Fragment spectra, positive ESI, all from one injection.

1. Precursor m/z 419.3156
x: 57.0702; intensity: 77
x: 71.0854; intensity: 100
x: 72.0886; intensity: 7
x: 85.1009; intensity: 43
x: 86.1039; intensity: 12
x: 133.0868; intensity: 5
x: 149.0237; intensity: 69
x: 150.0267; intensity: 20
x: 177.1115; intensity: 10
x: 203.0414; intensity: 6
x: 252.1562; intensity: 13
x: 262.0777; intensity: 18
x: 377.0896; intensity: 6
Candidate ion formulas, none certain: C26H43O4+ (52% of fragment height). Top candidate: [M+H]+ of C26H42O4. Under C26H43O4+: main product ions: 149.0237 C8H5O3+, 85.1009 C6H13+, 71.0854 C5H11+, 57.0702 C4H9+. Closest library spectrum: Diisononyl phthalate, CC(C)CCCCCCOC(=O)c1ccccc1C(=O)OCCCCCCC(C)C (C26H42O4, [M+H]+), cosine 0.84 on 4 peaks; too weak to name it. It comes off at 13.8 min.

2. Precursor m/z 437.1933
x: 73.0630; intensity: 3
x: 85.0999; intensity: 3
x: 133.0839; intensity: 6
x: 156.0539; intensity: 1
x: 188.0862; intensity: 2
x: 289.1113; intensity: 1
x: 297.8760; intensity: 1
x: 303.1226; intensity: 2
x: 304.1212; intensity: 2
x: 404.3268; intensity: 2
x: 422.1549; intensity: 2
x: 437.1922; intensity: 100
Tentative composition C24H30NaO6+. This scan alone may not settle the call. It comes off at 14.2 min.

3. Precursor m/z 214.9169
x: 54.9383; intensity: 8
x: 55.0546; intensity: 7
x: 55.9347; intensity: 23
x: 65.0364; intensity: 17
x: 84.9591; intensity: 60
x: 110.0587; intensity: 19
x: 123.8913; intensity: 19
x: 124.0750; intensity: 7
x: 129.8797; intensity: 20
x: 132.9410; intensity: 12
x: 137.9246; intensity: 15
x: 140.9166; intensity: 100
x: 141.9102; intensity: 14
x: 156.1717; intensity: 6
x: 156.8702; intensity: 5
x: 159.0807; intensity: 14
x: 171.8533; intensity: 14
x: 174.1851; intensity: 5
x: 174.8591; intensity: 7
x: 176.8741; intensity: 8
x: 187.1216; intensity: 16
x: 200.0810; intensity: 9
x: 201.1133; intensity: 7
Reads as inorganic or metal-containing ion. (p = 0.65). It comes off at 14.9 min.

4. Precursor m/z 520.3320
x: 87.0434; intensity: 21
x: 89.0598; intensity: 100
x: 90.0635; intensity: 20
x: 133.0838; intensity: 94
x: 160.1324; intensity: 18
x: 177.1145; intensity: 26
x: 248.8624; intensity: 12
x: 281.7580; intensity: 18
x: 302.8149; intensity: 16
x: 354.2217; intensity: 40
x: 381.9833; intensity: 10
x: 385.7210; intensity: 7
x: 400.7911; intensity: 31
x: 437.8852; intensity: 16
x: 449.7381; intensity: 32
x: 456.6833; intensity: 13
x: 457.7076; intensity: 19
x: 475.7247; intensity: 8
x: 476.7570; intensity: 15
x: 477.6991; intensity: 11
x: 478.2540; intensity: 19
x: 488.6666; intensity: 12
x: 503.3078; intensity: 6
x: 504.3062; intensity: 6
Composition C22H50NO12+; not identified further. Some main peaks are unassigned, so the spectrum may be mixed. It comes off at 15.2 min.

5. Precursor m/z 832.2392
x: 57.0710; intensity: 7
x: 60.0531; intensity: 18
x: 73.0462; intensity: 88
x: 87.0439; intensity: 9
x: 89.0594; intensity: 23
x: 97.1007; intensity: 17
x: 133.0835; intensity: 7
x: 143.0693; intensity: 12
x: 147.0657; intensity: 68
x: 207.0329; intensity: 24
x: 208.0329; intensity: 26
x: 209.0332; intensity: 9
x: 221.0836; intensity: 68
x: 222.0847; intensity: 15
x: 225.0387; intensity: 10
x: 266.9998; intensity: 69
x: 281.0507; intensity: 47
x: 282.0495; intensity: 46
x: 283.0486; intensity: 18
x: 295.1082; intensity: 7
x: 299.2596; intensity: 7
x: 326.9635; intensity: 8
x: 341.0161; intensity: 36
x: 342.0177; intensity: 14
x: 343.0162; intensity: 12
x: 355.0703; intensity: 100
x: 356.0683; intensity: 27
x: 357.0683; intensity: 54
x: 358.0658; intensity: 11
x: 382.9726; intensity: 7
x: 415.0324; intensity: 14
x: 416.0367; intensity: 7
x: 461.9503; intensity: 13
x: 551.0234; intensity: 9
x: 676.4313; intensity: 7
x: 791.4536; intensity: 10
Fragments with one fitting formula: 97.1007 C7H13+, 89.0594 C4H9O2+, 87.0439 C4H7O2+. Often a marker: 89.0594 (polyethylene glycol unit); isomers are possible. Formula: undetermined. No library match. It comes off at 14.2 min.

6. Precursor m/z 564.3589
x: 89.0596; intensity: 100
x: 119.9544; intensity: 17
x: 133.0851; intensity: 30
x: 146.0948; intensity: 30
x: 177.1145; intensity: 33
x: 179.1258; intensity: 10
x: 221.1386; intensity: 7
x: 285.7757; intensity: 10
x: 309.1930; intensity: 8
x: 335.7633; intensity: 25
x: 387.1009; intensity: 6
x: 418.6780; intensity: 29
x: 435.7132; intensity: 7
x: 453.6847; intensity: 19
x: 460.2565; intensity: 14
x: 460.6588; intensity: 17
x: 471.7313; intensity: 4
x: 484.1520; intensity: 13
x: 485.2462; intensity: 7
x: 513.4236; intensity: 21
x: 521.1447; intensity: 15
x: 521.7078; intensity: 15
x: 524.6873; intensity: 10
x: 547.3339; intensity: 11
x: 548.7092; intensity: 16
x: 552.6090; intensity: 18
Tentative composition C24H54NO13+. Some main peaks are unassigned, so the spectrum may be mixed. It comes off at 15.3 min.

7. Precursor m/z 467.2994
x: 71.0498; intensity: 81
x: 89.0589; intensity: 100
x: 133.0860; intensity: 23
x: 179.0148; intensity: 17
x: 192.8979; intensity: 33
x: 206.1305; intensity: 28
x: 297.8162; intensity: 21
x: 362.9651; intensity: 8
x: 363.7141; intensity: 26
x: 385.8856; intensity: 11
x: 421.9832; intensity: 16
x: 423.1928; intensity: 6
Fragments with one fitting formula: 133.0860 C6H13O3+, 89.0589 C4H9O2+, 71.0498 C4H7O+. Often a marker: 133.0860 (polyethylene glycol unit), 89.0589 (polyethylene glycol unit); isomers are possible. Formula: undetermined. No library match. It comes off at 14.9 min.

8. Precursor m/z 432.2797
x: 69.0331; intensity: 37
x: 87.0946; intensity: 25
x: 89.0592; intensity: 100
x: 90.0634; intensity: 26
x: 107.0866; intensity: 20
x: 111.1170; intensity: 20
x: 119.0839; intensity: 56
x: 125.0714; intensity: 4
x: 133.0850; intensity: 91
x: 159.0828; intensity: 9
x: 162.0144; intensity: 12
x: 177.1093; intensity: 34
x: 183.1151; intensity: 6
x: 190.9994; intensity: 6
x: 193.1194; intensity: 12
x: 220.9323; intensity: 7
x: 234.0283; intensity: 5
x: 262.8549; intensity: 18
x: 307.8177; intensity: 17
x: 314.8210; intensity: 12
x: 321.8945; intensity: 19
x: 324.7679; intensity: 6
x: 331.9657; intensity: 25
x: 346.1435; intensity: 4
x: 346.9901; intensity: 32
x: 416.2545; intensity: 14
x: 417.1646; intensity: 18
Tentative composition C18H42NO10+. Some main peaks are unassigned, so the spectrum may be mixed. It comes off at 14.9 min.

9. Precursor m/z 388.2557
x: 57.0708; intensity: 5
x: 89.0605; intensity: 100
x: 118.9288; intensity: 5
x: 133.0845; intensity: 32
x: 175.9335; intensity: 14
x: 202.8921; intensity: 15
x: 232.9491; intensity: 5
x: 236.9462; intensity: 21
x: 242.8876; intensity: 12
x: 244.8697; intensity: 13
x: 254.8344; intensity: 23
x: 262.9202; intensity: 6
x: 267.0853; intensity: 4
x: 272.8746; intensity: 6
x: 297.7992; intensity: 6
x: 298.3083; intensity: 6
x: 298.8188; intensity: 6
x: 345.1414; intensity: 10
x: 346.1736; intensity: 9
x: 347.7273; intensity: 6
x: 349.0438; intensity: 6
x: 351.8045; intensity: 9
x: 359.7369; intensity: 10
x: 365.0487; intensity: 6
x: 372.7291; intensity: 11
Tentative composition C16H38NO9+. This scan alone may not settle the call. It comes off at 15.0 min.

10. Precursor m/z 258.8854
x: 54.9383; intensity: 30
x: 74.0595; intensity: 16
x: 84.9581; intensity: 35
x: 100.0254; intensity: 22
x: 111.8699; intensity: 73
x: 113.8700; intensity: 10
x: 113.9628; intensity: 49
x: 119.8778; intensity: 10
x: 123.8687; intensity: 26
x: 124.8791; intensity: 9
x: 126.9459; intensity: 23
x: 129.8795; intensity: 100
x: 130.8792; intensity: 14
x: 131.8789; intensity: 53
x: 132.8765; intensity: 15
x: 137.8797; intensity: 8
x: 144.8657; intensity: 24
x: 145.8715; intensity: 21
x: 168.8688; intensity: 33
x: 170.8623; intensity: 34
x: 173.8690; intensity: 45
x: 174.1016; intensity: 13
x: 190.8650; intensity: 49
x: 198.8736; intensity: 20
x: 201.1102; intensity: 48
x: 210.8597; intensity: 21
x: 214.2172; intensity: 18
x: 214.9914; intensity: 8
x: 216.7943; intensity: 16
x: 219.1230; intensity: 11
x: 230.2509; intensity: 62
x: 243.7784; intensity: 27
Reads as inorganic or metal-containing ion. (p = 0.65). It comes off at 15.3 min.

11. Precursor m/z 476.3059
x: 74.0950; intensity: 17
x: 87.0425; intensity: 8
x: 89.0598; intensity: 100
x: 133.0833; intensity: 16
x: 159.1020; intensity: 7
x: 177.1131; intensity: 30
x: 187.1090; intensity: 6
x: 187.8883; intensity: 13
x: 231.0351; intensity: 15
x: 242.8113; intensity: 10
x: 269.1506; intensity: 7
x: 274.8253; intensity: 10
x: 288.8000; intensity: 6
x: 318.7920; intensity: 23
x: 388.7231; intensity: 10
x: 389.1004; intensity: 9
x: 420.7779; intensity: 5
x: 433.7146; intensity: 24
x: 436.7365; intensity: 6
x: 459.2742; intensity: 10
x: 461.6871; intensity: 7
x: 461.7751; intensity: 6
Likely decaethylene glycol, OCCOCCOCCOCCOCCOCCOCCOCCOCCOCCO (C20H42O11, [M+NH4]+). It comes off at 15.2 min.

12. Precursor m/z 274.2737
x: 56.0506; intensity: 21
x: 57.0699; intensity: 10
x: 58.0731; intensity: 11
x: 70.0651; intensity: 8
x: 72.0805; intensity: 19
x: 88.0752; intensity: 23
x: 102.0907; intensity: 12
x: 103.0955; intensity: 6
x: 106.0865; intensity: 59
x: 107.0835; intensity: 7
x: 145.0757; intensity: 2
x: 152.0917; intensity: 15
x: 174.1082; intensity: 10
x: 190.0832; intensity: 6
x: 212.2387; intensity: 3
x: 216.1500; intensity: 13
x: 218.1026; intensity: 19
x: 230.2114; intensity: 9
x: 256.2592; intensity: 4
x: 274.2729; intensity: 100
Likely formula C16H35NO2 ([M+H]+, ion C16H36NO2+). (p = 0.86). It comes off at 14.1 min.
Annotated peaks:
57.0699: C4H9+
70.0651: C4H8N+
72.0805: C4H10N+
88.0752: C4H10NO+
102.0907: C5H12NO+
106.0865: C4H12NO2+
230.2114: C13H28NO2+ (loss of C3H8)
274.2729: precursor
Candidates, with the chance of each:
Lauryldiethanolamine, CCCCCCCCCCCCN(CCO)CCO as [M+H]+: 0.44
Palmitic acid, CCCCCCCCCCCCCCCC(=O)O as [M+NH4]+: 0.08
something else: 0.48

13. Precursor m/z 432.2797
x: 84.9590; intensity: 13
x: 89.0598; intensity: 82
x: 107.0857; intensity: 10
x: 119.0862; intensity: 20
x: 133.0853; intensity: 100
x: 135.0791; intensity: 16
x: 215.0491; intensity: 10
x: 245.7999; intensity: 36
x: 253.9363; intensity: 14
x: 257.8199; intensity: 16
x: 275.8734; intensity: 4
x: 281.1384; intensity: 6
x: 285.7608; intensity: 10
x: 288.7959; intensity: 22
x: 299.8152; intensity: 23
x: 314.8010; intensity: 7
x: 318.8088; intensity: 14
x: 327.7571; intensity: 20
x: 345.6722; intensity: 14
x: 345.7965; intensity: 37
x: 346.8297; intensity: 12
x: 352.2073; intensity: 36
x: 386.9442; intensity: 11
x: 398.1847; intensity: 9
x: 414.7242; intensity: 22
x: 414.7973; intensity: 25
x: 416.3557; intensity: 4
Tentative composition C18H42NO10+. This scan alone may not settle the call. Some main peaks are unassigned, so the spectrum may be mixed. It comes off at 15.3 min.

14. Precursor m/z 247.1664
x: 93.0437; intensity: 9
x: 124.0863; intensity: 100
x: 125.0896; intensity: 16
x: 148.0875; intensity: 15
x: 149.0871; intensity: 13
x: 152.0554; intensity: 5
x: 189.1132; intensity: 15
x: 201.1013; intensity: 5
Tentative composition C12H19N6+. (p = 0.74). It comes off at 14.3 min.
Annotated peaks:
93.0437: C5H5N2+
124.0863: C6H10N3+
148.0875: C8H10N3+ (loss of C4H9N3)
189.1132: C10H13N4+ (loss of C2H6N2)

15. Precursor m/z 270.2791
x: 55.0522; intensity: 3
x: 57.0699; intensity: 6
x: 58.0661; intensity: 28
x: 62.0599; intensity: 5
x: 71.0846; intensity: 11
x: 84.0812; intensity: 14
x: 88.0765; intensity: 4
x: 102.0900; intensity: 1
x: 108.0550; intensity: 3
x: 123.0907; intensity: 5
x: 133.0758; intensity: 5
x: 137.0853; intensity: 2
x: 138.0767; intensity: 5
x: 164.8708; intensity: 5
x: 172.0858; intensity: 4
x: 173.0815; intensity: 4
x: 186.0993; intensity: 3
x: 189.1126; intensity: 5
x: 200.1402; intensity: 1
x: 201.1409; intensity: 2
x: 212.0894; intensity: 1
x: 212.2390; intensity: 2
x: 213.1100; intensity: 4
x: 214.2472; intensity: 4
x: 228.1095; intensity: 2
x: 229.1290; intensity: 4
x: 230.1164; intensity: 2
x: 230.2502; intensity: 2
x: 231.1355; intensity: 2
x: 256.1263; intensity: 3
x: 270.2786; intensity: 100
Likely formula C17H35NO ([M+H]+, ion C17H36NO+). It comes off at 14.5 min.

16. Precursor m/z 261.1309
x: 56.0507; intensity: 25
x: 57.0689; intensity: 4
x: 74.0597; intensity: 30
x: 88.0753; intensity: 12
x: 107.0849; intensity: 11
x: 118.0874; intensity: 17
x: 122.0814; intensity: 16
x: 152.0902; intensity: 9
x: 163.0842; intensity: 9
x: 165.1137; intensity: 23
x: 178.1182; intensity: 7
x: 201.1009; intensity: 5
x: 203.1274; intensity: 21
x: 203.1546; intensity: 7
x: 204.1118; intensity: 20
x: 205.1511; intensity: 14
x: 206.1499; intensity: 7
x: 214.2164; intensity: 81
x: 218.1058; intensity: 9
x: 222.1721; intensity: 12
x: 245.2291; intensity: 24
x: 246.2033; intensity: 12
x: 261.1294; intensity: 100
Fragments with one fitting formula: 122.0814 C4H12NO3+, 107.0849 C8H11+, 88.0753 C4H10NO+, 74.0597 C3H8NO+. Formula: undetermined. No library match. It comes off at 14.2 min.

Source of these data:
Organism or sample type: Tunicata
Acquired on: 6545 Q-TOF LC/MS
Preparation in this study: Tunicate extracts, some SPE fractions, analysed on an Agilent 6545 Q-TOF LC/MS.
Method: Agilent 6545 Q-TOF LC/MS
Material: tunicate
Project: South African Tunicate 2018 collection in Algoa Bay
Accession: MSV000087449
